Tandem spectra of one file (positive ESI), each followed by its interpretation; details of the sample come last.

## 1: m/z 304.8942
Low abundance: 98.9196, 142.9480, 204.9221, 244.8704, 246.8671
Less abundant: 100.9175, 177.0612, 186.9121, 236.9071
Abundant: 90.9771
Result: Reads as inorganic or metal-containing ion. Retention time: 16 s.

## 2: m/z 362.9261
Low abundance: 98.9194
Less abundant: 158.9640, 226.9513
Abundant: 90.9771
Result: Reads as inorganic or metal-containing ion. Retention time: 16 s.

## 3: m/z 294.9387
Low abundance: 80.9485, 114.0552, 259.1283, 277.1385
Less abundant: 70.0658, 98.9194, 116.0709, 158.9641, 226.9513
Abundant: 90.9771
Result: Small ions: 70.0658 C4H8N+. Often a marker: 70.0658 (proline immonium); isomers are possible. No formula scored well. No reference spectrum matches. Retention time: 17 s.

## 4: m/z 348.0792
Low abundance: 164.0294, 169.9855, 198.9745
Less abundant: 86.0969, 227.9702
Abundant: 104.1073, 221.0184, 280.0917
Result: Small ions: 104.1073 C5H14NO+, 86.0969 C5H12N+. Often a marker: 104.1073 (choline); isomers are possible. No formula scored well. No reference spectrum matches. Retention time: 17 s.

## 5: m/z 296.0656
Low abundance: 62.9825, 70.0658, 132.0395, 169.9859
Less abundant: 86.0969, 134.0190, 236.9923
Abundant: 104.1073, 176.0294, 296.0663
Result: [M+K]+ of C8H20NO6P, probably Glycero-3-phosphocholine, C[N+](C)(C)CCOP(=O)([O-])OCC(O)CO. Retention time: 17 s.
Candidates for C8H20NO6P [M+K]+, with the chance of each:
- Glycero-3-phosphocholine, C[N+](C)(C)CCOP(=O)([O-])OCC(O)CO (77%)
- other (23%)
Peaks:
- m/z 86.0969 C5H12N+
- m/z 104.1073 C5H14NO+ choline
- m/z 236.9923 C5H11KO6P+ (*CCOP(=O)([O-])OCC(O)CO)
- m/z 296.0663 C8H20KNO6P+ (precursor)

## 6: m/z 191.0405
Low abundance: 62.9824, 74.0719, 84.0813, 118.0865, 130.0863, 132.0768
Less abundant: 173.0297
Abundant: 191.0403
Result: Losses from the precursor: H2O to 173.0297. No formula scored well. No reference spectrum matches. Retention time: 17 s.

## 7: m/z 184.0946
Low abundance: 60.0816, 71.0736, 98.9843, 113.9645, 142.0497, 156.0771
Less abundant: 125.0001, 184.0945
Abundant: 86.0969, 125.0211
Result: Likely formula C7H15NO3 ([M+Na]+, ion C7H15NNaO3+). Another ion of the same compound would help confirm this. Retention time: 18 s.
Peaks:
- m/z 60.0816 C3H10N+ (C4H5NaO3 lost)
- m/z 86.0969 C5H12N+ (C2H3NaO3 lost)
- m/z 125.0211 C4H6NaO3+ (C3H9N lost)
- m/z 184.0945 C7H15NNaO3+ (precursor)

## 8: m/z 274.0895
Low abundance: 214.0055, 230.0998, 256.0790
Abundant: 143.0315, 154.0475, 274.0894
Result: [M+Na]+ of C9H17NO7, probably CC(NC(C=O)C(O)C(O)C(O)CO)C(=O)O. Retention time: 20 s.
Candidates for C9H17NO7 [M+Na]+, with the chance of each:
- CC(NC(C=O)C(O)C(O)C(O)CO)C(=O)O (81%)
- CC(NC1C(O)OC(CO)C(O)C1O)C(=O)O (in silico) (3%)
- other (16%)
Peaks:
- m/z 143.0315 C4H8NaO4+ (C5H9NO3 lost)
- m/z 154.0475 C5H9NNaO3+ (C4H8O4 lost)
- m/z 230.0998 C8H17NNaO5+ (CO2 lost)
- m/z 274.0894 C9H17NNaO7+ (precursor)

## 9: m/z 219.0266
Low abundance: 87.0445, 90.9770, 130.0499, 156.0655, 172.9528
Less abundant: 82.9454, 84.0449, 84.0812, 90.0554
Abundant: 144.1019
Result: Small ions: 130.0499 C5H8NO3+, 90.0554 C3H8NO2+, 84.0449 C4H6NO+. Often a marker: 84.0449 (glutamate or glutamine fragment); isomers are possible. No formula scored well. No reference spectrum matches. Retention time: 21 s.

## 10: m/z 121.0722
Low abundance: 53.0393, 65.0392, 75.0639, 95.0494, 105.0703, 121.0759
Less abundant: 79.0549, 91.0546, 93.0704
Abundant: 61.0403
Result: Possibly a dimer of the ion at 61.0403. No formula scored well. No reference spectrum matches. Retention time: 21 s.

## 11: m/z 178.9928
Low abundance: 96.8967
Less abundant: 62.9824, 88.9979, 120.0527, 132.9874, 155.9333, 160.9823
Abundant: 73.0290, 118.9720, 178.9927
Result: Losses from the precursor: H2O to 160.9823, CH2O2 to 132.9874, C2H4O2 to 118.9720. No formula scored well. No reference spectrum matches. Retention time: 22 s.

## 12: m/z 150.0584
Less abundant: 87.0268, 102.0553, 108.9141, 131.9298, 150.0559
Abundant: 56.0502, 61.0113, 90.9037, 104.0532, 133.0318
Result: [M+H]+ of C5H11NO2S, probably Methionine, CSCCC(N)C(=O)O. Class: Carboxylic acids and derivatives. Retention time: 22 s.
Candidates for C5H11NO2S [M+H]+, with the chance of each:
- Methionine, CSCCC(N)C(=O)O (84%)
- other (16%)
Peaks:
- m/z 56.0502 C3H6N+ (C2H6O2S lost)
- m/z 61.0113 C2H5S+ (C3H7NO2 lost)
- m/z 87.0268 C4H7S+ (CH5NO2 lost)
- m/z 102.0553 C4H8NO2+ (CH4S lost)
- m/z 104.0532 C4H10NS+ (CH2O2 lost)
- m/z 133.0318 C5H9O2S+ (NH3 lost)

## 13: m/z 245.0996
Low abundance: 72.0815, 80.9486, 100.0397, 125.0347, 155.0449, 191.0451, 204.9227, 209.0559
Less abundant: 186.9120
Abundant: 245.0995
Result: Ion formula probably C9H18NaO6+. Another ion of the same compound would help confirm this. Retention time: 23 s.

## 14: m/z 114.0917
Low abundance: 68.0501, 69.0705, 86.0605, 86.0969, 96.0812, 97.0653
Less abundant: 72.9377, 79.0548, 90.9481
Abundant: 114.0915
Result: Likely formula C6H11NO ([M+H]+, ion C6H12NO+). Retention time: 23 s.

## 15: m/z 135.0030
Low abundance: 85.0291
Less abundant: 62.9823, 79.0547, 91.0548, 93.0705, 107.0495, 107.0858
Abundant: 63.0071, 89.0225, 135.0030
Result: No formula scored well. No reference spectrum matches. Retention time: 23 s.

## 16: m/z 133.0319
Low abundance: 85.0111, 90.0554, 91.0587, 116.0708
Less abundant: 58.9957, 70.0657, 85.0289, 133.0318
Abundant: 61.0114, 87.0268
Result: Losses from the precursor: CH2O2 to 87.0268, CH4S to 85.0289. Small ions: 85.0289 C4H5O2+. No formula scored well. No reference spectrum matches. Retention time: 25 s.

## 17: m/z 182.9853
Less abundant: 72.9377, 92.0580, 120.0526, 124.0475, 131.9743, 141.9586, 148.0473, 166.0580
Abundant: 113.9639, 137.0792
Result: Probably not a sample metabolite as such: iron adduct ion, FeC5H7N2O2+. A better scan would help confirm this. Retention time: 26 s.

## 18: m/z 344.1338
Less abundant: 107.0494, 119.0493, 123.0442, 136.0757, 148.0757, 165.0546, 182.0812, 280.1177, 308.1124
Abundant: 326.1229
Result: Likely N-Fructosyl tyrosine, O=C(O)C(Cc1ccc(O)cc1)NCC1(O)OC(CO)C(O)C1O or a close isomer (C15H21NO8, [M+H]+). Retention time: 26 s.
Candidates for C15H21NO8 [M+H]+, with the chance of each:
- N-(1-deoxy-fructopyranos-1-yl)-tyrosine betaine, O=C(O)C(Cc1ccc(O)cc1)NCC1(O)OCC(O)C(O)C1O (18%)
- N-Fructosyl tyrosine, O=C(O)C(Cc1ccc(O)cc1)NCC1(O)OC(CO)C(O)C1O (17%)
- O=C(O)C(Cc1ccc(O)cc1)NCC(=O)C(O)C(O)C(O)CO (3%)
- other (62%)
Peaks:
- m/z 107.0494 C7H7O+
- m/z 119.0493 C8H7O+
- m/z 123.0442 C7H7O2+
- m/z 136.0757 C8H10NO+
- m/z 148.0757 C9H10NO+ (C6H12O7 lost)
- m/z 165.0546 C9H9O3+ (C6H13NO5 lost)
- m/z 182.0812 C9H12NO3+ (C6H10O5 lost)
- m/z 280.1177 C14H18NO5+ (CH2O2 + H2O lost)
- m/z 308.1124 C15H18NO6+ (2 H2O lost)
- m/z 326.1229 C15H20NO7+ (H2O lost)

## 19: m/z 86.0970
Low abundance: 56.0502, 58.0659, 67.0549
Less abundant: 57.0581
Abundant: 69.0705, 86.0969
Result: Likely formula C5H11N ([M+H]+, ion C5H12N+). Retention time: 27 s.
Peaks:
- m/z 56.0502 C3H6N+ (C2H6 lost)
- m/z 58.0659 C3H8N+ (C2H4 lost)
- m/z 69.0705 C5H9+ (NH3 lost)
- m/z 86.0969 C5H12N+ (precursor)

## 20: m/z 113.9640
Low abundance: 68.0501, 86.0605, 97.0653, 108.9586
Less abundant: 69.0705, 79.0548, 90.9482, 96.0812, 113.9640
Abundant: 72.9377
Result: Probably not a sample metabolite as such: iron adduct ion, FeC2H4NO+. Retention time: 28 s.

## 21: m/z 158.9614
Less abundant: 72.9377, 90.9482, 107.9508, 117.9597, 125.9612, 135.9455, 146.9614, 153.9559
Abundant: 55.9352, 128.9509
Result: Reads as inorganic or metal-containing ion. Retention time: 28 s.

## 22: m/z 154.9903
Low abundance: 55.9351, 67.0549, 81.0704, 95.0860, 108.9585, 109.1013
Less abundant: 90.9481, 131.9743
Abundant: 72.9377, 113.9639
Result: Reads as inorganic or metal-containing ion. Retention time: 28 s.

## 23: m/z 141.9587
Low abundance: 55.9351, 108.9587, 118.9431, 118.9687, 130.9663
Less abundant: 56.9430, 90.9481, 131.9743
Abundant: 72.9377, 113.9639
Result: Reads as inorganic or metal-containing ion. Retention time: 29 s.

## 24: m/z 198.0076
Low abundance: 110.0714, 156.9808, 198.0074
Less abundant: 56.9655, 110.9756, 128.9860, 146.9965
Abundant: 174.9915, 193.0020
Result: Probably not a sample metabolite as such: calcium adduct ion, CaC6H8NO4+. Retention time: 29 s.

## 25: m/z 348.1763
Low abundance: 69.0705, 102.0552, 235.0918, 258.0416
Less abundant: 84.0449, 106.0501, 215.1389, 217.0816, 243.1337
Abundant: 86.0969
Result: [M+H]+ of C14H25N3O7; a weak lead is Ile-Glu-Ser, CCC(C)C(N)C(=O)NC(CCC(=O)O)C(=O)NC(CO)C(=O)O or something close to it. Retention time: 29 s.
Candidates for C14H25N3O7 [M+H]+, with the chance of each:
- Ile-Glu-Ser, CCC(C)C(N)C(=O)NC(CCC(=O)O)C(=O)NC(CO)C(=O)O (58%)
- Leu-Glu-Ser, CC(C)CC(N)C(=O)NC(CCC(=O)O)C(=O)NC(CO)C(=O)O (5%)
- other (37%)
Peaks:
- m/z 69.0705 C5H9+
- m/z 84.0449 C4H6NO+
- m/z 86.0969 C5H12N+
- m/z 102.0552 C4H8NO2+
- m/z 106.0501 C3H8NO3+
- m/z 215.1389 C10H19N2O3+ (C4H7NO4 lost)
- m/z 217.0816 C8H13N2O5+ (C6H13NO2 lost)
- m/z 243.1337 C11H19N2O4+ (C3H7NO3 lost)

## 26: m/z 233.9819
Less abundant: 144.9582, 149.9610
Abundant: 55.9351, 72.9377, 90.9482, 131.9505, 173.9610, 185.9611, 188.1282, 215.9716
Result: Reads as inorganic or metal-containing ion. Retention time: 29 s.

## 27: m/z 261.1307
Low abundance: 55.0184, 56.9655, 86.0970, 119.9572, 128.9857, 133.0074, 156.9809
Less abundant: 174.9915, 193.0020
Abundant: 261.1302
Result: Small ions: 55.0184 C3H3O+. No formula scored well. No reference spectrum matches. Retention time: 30 s.

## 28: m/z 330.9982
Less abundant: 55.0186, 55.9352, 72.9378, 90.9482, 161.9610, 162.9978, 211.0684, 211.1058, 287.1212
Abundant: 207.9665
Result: Reads as inorganic or metal-containing ion. Retention time: 30 s.

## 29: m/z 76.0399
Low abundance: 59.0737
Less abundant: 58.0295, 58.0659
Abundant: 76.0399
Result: Ion formula probably C2H6NO2+. Retention time: 31 s.
Candidates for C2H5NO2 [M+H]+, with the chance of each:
- Glycine, NCC(=O)O (18%)
- 2-hydroxyacetamide, NC(=O)CO (10%)
- 2-aminooxiran-2-ol, NC1(O)CO1 (5%)
- 3-aminooxiran-2-ol, NC1OC1O (4%)
- Acetohydroxamic acid, CC(=O)NO (4%)
- other (59%)
Peaks:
- m/z 58.0295 C2H4NO+ (H2O lost)
- m/z 76.0399 C2H6NO2+ (precursor)

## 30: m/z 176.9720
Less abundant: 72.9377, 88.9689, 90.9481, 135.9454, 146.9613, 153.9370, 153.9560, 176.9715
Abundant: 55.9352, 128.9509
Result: Reads as inorganic or metal-containing ion. Retention time: 31 s.

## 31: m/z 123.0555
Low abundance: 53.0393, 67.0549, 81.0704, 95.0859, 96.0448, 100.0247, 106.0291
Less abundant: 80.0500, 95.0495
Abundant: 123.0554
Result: The ion is C6H7N2O+. Retention time: 31 s.

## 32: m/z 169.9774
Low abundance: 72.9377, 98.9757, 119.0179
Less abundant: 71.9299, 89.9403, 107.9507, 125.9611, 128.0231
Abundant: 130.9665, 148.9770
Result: Reads as inorganic or metal-containing ion. Retention time: 32 s.

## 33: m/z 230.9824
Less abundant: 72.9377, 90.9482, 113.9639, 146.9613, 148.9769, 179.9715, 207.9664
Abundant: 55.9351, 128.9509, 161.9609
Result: Reads as inorganic or metal-containing ion. Retention time: 32 s.

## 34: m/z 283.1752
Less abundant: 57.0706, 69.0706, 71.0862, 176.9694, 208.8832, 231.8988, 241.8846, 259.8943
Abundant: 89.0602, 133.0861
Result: [M+H]+ of C12H26O7; best candidate, uncertain: Hexaethylene glycol, OCCOCCOCCOCCOCCOCCO. Retention time: 32 s.
Candidates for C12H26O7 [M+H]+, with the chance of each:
- Hexaethylene glycol, OCCOCCOCCOCCOCCOCCO (58%)
- other (42%)
Peaks:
- m/z 57.0706 C4H9+
- m/z 69.0706 C5H9+
- m/z 71.0862 C5H11+
- m/z 89.0602 C4H9O2+ (C8H18O5 lost)
- m/z 133.0861 C6H13O3+ (C6H14O4 lost)

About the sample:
Acquired on: Q Exactive
Method: polar C18, positive mode, Q Exactive
Run type: pooled QC
Study: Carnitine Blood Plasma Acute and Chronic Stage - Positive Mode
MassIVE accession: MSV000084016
